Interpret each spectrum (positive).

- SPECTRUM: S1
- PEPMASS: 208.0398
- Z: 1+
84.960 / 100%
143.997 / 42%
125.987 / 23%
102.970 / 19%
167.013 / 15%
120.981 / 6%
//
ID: Probably not a sample metabolite as such: calcium adduct ion, CaC7H10N3O2+. tR 188 s.

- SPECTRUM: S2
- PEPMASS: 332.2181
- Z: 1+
86.096 / 100% (C5H12N+)
215.139 / 49% (C10H19N2O3+)
219.134 / 48% (C9H19N2O4+)
187.145 / 46% (C9H19N2O2+)
74.060 / 25% (C3H8NO+)
142.123 / 23% (C8H16NO+)
173.129 / 9% (C8H17N2O2+)
72.081 / 8% (C4H10N+)
118.086 / 8% (C5H12NO2+)
216.143 / 6%
314.208 / 6% (C15H28N3O4+ (loss of H2O))
201.124 / 5% (C9H17N2O3+)
188.148 / 5%
87.100 / 5%
197.129 / 4% (C10H17N2O2+)
169.134 / 4% (C9H17N2O+)
//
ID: Tentatively Ile-Thr-Val, CCC(C)C(N)C(=O)NC(C(=O)NC(C(=O)O)C(C)C)C(C)O or a related isomer (C15H29N3O5, [M+H]+). tR 192 s.
Ranked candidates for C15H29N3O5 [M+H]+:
Ile-Thr-Val, CCC(C)C(N)C(=O)NC(C(=O)NC(C(=O)O)C(C)C)C(C)O: 0.41
Leu-Thr-Val, CC(C)CC(N)C(=O)NC(C(=O)NC(C(=O)O)C(C)C)C(C)O: 0.07
other: 0.52

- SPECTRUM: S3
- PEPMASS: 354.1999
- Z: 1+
354.200 / 100% (C15H29N3NaO5+ precursor)
70.065 / 82% (C4H8N+)
255.131 / 58% (C10H20N2NaO4+ (loss of C5H9NO))
86.097 / 33% (C5H12N+)
84.044 / 25% (C4H6NO+)
106.050 / 13% (C3H8NO3+)
84.081 / 12% (C5H10N+)
72.081 / 11% (C4H10N+)
120.081 / 8% (C8H10N+)
152.032 / 8% (C5H7NNaO3+)
303.667 / 7%
104.984 / 7%
110.072 / 7% (C5H8N3+)
265.734 / 7%
69.935 / 6%
//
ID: Tentative composition C15H29N3NaO5+. tR 191 s.

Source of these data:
Source: Staphylococcus aureus
Mass spectrometer: Q Exactive
Study design: Exometabolomics of Staphylococcus aureus USA300 grown in two media, RPMI with 10% LB and cation-adjusted Mueller-Hinton broth, sampled over a time course.
Preparation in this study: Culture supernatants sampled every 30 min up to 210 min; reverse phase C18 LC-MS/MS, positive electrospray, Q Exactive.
Time: 030 min
Material: culture supernatant
Method: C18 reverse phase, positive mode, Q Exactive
Medium: cation-adjusted Mueller-Hinton broth
Title: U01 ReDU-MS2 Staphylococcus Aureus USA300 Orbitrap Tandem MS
